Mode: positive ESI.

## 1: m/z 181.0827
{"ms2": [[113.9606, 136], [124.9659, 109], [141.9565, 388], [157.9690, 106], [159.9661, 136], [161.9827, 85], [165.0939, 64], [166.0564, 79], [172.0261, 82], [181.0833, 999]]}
Ion formula C8H14NaO3+; adduct and structure open. Another ion of the same compound would help confirm this. RT = 68 s

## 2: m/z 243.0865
{"ms2": [[140.0476, 335], [155.0688, 999, "C8H11O3+ (C3H4O3 lost)"], [173.0804, 150, "C8H13O4+ (C3H2O2 lost)"], [181.0490, 667, "C9H9O4+ (C2H6O2 lost)"], [182.0491, 90], [193.0498, 293, "C10H9O4+ (CH6O2 lost)"], [197.0770, 179], [207.0628, 332, "C11H11O4+ (2 H2O lost)"], [225.0780, 221], [243.0871, 535, "C11H15O6+ precursor"]]}
C11H15O6+; most likely C11H14O6 as [M+H]+. No structure assigned. Confidence 0.74. RT = 116 s.
Candidates for C11H14O6 [M+H]+, with the chance of each: 2,3-dihydroxy-1-(4-hydroxy-3,5-dimethoxyphenyl)propan-1-one, COc1cc(C(=O)C(O)CO)cc(OC)c1O (0.21) | COc1cc(C(=O)C(O)CO)cc(CO)c1O (0.07) | COC1=CC(CC(=O)O)C(=O)C(OC)=C1OC (0.04) | not listed (0.68)

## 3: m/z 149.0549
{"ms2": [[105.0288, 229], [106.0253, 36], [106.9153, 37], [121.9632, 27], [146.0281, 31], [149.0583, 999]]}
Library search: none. Formula candidates: C4H9N2O4+ (score 0.14, explains 56%). RT = 83 s

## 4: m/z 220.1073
{"ms2": [[82.0602, 54], [95.0575, 112], [105.0304, 32], [152.0318, 23], [176.1167, 999, "C10H14N3+ (CO2 lost)"], [177.1230, 82], [197.9151, 22], [201.0966, 21], [203.0386, 26], [220.1066, 262, "C11H14N3O2+ precursor"]]}
Best ion formula, uncertain: C11H14N3O2+. This spectrum alone may not be enough to confirm it. Confidence 0.71. RT = 42 s

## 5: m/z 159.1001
{"ms2": [[83.0116, 53, "C4H3O2+ (C4H12O lost)"], [97.0607, 358], [98.0595, 58], [106.9887, 70], [117.9333, 53], [123.0767, 183], [128.9484, 165], [139.0724, 53], [141.0887, 999, "C8H13O2+ (H2O lost)"], [146.9596, 70]]}
C8H15O3+; most likely C8H14O3 as [M+H]+. No structure assigned. A better scan would help confirm this. Confidence 0.88. RT = 105 s

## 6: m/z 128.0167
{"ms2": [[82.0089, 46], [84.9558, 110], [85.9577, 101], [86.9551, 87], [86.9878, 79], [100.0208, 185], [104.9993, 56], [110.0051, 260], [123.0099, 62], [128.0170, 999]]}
Ion formula C5H6NOS+; adduct and structure open. RT = 12 s

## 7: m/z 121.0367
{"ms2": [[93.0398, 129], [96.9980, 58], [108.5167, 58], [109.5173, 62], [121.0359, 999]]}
Best ion formula, uncertain: C4H6N2NaO+. Another ion of the same compound would help confirm this. RT = 20 s

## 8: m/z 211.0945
{"ms2": [[88.9295, 66], [105.0292, 140], [112.9897, 74], [123.0255, 64], [125.0654, 64], [127.0565, 64], [149.0587, 999, "C9H9O2+ (C2H6O2 lost)"], [150.0642, 80], [197.0173, 77], [211.0948, 384, "C11H15O4+ precursor"]]}
Likely 2-(2-Hydroxyethoxy)ethyl benzoate, O=C(OCCOCCO)c1ccccc1 (C11H14O4, [M+H]+). Likely class: Benzene and substituted derivatives. A better scan would help confirm this. Confidence 0.70. RT = 29 s.
Candidates for C11H14O4 [M+H]+, with the chance of each: 2-(2-Hydroxyethoxy)ethyl benzoate, O=C(OCCOCCO)c1ccccc1 (0.70) | not listed (0.30)

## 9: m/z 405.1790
{"ms2": [[199.0632, 266], [217.0741, 257, "C15H9N2+"], [227.0591, 96], [235.0874, 88, "C15H11N2O+"], [245.0694, 999, "C16H9N2O+"], [246.0723, 73], [263.0806, 221, "C16H11N2O2+"], [281.0613, 60], [359.1774, 85, "C23H23N2O2+ (CH2O2 lost)"], [405.1839, 86, "C24H25N2O4+ precursor"]]}
Best ion formula, uncertain: C24H25N2O4+. A better scan would help confirm this. Confidence 0.72. RT = 90 s

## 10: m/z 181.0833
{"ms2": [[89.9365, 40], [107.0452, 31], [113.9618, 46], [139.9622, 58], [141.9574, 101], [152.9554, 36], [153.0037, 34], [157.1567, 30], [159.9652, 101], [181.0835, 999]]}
Reads as inorganic or metal-containing ion. A better scan would help confirm this. Confidence 0.78. RT = 103 s

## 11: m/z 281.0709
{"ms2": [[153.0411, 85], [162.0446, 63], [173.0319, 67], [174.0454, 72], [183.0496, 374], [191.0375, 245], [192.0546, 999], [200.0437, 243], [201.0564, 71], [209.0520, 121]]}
Probably not a sample metabolite as such: calcium adduct ion, CaC12H17O5+. Confidence 0.55. RT = 14 s

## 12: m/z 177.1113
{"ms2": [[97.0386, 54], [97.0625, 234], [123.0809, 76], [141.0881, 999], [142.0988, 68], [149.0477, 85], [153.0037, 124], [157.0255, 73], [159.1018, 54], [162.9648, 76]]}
Best ion formula, uncertain: C8H17O4+. RT = 67 s

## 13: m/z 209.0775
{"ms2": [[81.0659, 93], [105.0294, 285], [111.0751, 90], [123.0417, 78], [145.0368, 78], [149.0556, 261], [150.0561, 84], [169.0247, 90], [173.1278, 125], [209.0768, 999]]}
Best ion formula, uncertain: C9H14NaO4+. A better scan would help confirm this. RT = 69 s

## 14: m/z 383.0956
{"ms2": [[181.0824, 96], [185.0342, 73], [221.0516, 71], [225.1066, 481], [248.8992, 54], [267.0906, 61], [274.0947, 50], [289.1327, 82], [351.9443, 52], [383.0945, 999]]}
Best ion formula, uncertain: C15H20NaO10+. A better scan would help confirm this. RT = 107 s

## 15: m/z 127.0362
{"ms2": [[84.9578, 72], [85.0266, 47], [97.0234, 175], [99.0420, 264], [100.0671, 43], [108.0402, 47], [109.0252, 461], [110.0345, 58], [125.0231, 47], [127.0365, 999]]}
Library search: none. Formula: undetermined. Neutral losses: H2O to 109.0252, CO to 99.0420. RT = 16 s

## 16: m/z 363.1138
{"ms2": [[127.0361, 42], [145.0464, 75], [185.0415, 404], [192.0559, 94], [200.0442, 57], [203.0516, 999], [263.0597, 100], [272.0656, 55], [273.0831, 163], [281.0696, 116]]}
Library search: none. Formula candidates: C18H17F2N2O4+ (score 0.12, explains 94%). RT = 14 s

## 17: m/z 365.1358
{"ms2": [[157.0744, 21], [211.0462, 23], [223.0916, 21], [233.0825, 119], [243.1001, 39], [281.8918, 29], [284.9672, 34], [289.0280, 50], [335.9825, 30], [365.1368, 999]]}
Best ion formula, uncertain: C20H22NaO5+. Another ion of the same compound would help confirm this. RT = 61 s

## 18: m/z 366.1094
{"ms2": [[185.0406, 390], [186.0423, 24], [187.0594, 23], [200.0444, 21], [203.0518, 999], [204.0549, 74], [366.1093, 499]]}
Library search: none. Formula candidates: C19H16N3O5+ (score 0.18, explains 100%). RT = 14 s

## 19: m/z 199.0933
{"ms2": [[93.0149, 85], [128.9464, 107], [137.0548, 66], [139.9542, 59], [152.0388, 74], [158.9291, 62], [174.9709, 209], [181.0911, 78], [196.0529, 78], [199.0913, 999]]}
Ion formula C8H16NaO4+; adduct and structure open. Another ion of the same compound would help confirm this. RT = 67 s

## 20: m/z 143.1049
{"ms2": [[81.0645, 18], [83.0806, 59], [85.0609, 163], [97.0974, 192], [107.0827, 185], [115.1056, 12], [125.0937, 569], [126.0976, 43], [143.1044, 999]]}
Best ion formula, uncertain: C8H15O2+. A better scan would help confirm this. RT = 90 s

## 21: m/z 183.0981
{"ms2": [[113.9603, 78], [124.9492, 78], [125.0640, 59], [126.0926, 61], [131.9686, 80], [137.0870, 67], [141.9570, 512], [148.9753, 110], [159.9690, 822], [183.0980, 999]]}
Reads as inorganic or metal-containing ion. Confidence 0.80. RT = 86 s

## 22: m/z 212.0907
{"ms2": [[105.0298, 229], [135.1148, 57], [149.0582, 999, "C9H9O2+ (CH5NO2 lost)"], [150.0635, 89], [167.1719, 61], [168.0149, 133], [172.9891, 61], [194.0816, 59, "C10H12NO3+ (H2O lost)"], [195.1248, 107], [212.0899, 309, "C10H14NO4+ precursor"]]}
Best ion formula, uncertain: C10H14NO4+. Confidence 0.60. RT = 34 s.
Candidates for C10H10O4 [M+NH4]+, with the chance of each: 2-formyloxyethyl benzoate, O=COCCOC(=O)c1ccccc1 (in silico) (0.15) | not listed (0.85)

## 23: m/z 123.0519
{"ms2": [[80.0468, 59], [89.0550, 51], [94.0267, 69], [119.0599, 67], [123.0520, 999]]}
Best ion formula, uncertain: CH7N4O3+. A better scan would help confirm this. RT = 19 s

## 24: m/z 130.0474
{"ms2": [[84.0399, 439, "C2H7NNaO+ (CH2O2 lost)"], [84.0717, 10], [85.0265, 18, "C2H6NaO2+ (CH3NO lost)"], [101.0148, 10], [102.0502, 12], [105.0183, 13], [112.0830, 22], [119.0167, 15], [128.0206, 38], [130.0475, 999, "C3H9NNaO3+ precursor"]]}
Ion formula C3H9NNaO3+; adduct and structure open. A better scan would help confirm this. Confidence 0.94. RT = 20 s

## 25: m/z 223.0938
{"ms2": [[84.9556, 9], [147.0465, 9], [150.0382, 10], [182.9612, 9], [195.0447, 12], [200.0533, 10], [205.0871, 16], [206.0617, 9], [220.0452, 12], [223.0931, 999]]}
Best ion formula, uncertain: C10H16NaO4+. A better scan would help confirm this. RT = 128 s

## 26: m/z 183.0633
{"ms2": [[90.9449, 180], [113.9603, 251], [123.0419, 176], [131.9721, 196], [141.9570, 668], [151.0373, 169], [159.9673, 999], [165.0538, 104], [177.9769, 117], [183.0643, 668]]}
Reads as inorganic or metal-containing ion. A better scan would help confirm this. Confidence 0.78. RT = 26 s

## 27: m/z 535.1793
{"ms2": [[185.0286, 61], [223.0922, 45], [285.0609, 47], [337.1023, 357], [338.1054, 66], [339.9919, 45], [379.0388, 47, "C18H10F3O6+"], [413.4912, 58], [468.1047, 45], [535.1769, 999, "C25H26F3N4O6+ precursor"]]}
Best ion formula, uncertain: C25H26F3N4O6+. A better scan would help confirm this. Confidence 0.79. RT = 120 s

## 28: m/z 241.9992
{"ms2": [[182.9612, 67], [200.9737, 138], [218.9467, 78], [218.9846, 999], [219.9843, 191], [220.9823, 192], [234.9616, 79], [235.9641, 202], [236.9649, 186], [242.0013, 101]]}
Reads as inorganic or metal-containing ion. Confidence 0.80. RT = 12 s

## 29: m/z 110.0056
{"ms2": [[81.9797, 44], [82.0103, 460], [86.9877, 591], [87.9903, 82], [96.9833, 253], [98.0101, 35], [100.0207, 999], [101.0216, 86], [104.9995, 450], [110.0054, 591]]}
Ion formula C5H4NS+; adduct and structure open. Another ion of the same compound would help confirm this. Some main peaks are unassigned, so the spectrum may be mixed. RT = 12 s

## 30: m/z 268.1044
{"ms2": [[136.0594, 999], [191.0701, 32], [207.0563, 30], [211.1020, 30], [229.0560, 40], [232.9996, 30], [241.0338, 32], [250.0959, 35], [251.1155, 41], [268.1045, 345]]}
Best ion formula, uncertain: C10H14N5O4+. Confidence 0.59. RT = 24 s.
Candidates for C10H13N5O4 [M+H]+, with the chance of each: Adenosine, Nc1ncnc2c1ncn2C1OC(CO)C(O)C1O (0.13) | 2-(6-aminopurin-9-yl)-5-methoxyoxolane-3,4-diol, COC1OC(n2cnc3c(N)ncnc32)C(O)C1O (0.03) | not listed (0.84)

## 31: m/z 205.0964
{"ms2": [[89.0480, 80], [105.0304, 130], [146.0601, 177, "C9H8NO+ (C2H5NO lost)"], [159.0872, 144], [168.0718, 99], [188.0705, 999, "C11H10NO2+ (NH3 lost)"], [189.0730, 172], [195.0436, 75], [196.7649, 69], [205.0959, 292, "C11H13N2O2+ precursor"]]}
[M+H]+ of C11H12N2O2; best candidate, uncertain: Tryptophan, NC(Cc1c[nH]c2ccccc12)C(=O)O. Likely class: Indoles and derivatives. A better scan would help confirm this. Confidence 0.70. RT = 83 s.
Candidates for C11H12N2O2 [M+H]+, with the chance of each: Tryptophan, NC(Cc1c[nH]c2ccccc12)C(=O)O (0.70) | 2-(1H-indol-3-ylmethylamino)acetic acid, O=C(O)CNCc1c[nH]c2ccccc12 (0.04) | not listed (0.26)

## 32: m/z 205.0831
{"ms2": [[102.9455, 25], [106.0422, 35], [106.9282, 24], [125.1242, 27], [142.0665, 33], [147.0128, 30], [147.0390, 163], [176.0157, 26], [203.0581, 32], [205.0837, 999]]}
Best ion formula, uncertain: C10H14NaO3+. A better scan would help confirm this. RT = 121 s

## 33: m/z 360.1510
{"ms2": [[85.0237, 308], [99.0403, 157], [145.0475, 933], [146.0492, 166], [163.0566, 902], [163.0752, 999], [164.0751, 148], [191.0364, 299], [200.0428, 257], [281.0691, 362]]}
C12H26NO11+; most likely C12H22O11 as [M+NH4]+. No structure assigned. RT = 17 s

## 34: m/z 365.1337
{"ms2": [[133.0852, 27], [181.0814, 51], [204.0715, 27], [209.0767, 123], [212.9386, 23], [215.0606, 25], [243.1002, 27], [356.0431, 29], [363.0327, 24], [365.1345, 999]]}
Best ion formula, uncertain: C20H22NaO5+. Another ion of the same compound would help confirm this. RT = 109 s

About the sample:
Species: Homo sapiens
Instrument: maXis
Clinical group: healthy
Material: skin
Title: DrugMetabolism
